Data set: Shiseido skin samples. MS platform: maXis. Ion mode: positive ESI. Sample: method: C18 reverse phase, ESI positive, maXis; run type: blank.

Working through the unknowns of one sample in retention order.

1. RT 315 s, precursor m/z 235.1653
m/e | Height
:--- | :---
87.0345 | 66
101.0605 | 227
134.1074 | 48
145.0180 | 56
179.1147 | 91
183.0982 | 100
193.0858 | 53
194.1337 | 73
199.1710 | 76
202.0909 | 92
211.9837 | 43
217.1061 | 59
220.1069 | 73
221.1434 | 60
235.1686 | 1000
Best ion formula, uncertain: C13H24NaO2+. This ion alone may not settle the call.

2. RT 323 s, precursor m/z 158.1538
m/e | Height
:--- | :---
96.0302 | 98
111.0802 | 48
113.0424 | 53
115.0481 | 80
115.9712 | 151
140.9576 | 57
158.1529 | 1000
Best ion formula, uncertain: C9H20NO+.

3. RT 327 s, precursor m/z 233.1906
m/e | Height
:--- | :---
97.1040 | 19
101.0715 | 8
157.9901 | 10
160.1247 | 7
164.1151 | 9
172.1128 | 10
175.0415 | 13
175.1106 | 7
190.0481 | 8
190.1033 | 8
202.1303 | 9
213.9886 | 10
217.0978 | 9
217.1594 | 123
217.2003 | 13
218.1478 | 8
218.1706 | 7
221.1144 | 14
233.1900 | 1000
Formula candidates: C16H25O+, score 0.10.

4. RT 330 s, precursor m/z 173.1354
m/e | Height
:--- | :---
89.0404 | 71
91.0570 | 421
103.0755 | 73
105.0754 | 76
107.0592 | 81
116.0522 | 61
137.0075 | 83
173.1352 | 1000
Formula candidates: C10H21S+, score 0.39.

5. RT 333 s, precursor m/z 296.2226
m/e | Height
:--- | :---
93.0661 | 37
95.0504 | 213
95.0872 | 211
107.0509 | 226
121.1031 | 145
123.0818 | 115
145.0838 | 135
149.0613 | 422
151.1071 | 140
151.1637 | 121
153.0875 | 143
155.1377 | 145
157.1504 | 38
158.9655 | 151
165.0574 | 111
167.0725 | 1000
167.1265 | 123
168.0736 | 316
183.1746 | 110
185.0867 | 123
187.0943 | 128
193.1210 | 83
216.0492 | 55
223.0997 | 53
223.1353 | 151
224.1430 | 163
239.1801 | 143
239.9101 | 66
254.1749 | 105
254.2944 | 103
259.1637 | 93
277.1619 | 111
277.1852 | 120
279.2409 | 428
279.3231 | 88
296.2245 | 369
Best ion formula, uncertain: C17H30NO3+. This scan alone may not settle the call. Some main peaks are unassigned, so the spectrum may be mixed.

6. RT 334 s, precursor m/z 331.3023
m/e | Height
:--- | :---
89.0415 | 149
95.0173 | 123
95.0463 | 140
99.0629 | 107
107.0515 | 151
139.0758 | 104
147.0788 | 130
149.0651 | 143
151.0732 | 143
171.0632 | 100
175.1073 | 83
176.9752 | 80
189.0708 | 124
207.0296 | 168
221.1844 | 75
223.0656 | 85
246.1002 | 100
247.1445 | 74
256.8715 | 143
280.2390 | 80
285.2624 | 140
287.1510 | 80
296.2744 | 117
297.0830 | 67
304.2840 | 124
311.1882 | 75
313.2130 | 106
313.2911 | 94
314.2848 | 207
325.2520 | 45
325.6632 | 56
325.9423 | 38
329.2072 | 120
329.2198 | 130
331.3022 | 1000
Mass differences fit H2O to 313.2911, C2H6O to 285.2624.

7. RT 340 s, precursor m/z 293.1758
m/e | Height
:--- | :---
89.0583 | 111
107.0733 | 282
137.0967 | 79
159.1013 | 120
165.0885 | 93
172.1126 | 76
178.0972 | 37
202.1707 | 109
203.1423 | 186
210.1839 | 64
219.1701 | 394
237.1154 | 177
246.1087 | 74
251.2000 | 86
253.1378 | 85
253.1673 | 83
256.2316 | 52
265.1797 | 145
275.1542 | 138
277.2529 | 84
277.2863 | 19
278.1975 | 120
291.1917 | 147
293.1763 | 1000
Mass differences fit CO to 265.1797, C4H8 to 237.1154. Fragments with one fitting formula: 89.0583 C4H9O2+. Commonly read as 89.0583 (polyethylene glycol unit), though other structures fit.

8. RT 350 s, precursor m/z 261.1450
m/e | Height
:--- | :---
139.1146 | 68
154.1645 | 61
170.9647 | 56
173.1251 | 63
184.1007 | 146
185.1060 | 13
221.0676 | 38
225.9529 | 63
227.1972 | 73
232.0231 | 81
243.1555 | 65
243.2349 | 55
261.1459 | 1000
Best ion formula, uncertain: C14H22NaO3+. This ion alone may not settle the call.

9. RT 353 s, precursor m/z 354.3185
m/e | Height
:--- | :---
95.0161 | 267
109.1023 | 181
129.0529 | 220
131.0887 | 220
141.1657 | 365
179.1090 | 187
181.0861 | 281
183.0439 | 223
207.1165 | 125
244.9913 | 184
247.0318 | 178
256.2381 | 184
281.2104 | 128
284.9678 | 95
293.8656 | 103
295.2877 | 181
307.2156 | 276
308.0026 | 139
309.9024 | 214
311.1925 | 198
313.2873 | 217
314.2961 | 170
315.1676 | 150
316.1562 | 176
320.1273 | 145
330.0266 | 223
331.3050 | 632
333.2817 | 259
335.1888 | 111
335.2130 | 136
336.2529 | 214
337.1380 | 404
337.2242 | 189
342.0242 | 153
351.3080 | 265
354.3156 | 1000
Fragments with one fitting formula: 141.1657 C10H21+, 109.1023 C8H13+.

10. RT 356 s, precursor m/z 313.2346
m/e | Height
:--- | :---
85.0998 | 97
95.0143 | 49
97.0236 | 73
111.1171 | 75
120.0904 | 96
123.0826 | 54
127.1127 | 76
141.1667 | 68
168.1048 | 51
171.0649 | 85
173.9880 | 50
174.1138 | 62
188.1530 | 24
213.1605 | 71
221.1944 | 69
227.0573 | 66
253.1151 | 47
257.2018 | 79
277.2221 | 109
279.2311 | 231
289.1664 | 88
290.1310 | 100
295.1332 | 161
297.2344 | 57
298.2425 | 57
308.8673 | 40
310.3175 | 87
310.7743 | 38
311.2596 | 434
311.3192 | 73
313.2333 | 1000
Fragments with one fitting formula: 111.1171 C8H15+, 85.0998 C6H13+.

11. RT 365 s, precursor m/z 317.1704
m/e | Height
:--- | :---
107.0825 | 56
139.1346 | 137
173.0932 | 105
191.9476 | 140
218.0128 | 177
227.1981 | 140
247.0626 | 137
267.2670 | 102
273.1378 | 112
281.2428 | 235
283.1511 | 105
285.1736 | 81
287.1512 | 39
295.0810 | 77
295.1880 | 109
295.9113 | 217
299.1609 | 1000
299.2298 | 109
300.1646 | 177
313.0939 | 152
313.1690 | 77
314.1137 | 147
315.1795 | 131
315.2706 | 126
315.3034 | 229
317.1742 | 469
Mass differences fit H2O to 299.1609. Formula candidates: C14H25N2O6+, score 0.22.

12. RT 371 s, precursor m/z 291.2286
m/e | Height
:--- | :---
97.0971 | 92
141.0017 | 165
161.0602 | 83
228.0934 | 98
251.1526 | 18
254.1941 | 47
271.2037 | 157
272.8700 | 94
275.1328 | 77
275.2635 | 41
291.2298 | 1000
Best ion formula, uncertain: C17H32NaO2+. This ion alone may not settle the call.

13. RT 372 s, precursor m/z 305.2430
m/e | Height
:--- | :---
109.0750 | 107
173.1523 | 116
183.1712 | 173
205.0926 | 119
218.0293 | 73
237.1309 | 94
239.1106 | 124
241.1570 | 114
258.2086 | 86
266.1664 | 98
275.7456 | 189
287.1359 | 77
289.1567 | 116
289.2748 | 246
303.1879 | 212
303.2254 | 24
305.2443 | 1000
Best ion formula, uncertain: C18H34NaO2+. This ion alone may not settle the call.

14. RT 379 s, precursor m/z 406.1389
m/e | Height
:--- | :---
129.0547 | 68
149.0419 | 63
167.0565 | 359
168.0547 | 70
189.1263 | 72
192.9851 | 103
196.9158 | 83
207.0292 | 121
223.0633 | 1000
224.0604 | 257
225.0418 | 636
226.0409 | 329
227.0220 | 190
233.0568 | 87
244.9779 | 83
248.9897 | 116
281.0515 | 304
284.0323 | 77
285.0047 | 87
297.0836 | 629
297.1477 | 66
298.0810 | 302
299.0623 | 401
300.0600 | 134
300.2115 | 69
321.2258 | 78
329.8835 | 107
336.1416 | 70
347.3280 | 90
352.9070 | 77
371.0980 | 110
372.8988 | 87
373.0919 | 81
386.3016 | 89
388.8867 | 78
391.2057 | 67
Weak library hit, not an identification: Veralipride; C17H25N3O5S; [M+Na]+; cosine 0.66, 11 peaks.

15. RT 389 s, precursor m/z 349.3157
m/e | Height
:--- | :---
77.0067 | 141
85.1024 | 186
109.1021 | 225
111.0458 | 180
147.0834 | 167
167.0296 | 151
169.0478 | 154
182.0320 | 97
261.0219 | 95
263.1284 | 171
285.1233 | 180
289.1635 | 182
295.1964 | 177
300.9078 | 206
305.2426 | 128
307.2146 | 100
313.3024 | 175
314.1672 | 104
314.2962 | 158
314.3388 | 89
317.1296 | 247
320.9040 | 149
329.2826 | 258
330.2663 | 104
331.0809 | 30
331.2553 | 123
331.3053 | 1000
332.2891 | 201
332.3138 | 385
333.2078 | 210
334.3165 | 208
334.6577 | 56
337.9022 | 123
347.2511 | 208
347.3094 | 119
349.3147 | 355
Mass differences fit NH3 to 332.2891, H2O to 331.3053. Fragments with one fitting formula: 111.0458 C6H7O2+, 109.1021 C8H13+, 85.1024 C6H13+.

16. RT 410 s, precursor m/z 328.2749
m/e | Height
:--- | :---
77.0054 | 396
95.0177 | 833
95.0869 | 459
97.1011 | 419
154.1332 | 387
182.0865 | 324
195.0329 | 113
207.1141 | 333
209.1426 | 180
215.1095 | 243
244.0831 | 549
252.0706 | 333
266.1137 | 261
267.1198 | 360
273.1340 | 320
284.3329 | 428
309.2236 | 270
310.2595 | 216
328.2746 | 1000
Fragments with one fitting formula: 97.1011 C7H13+, 95.0869 C7H11+.
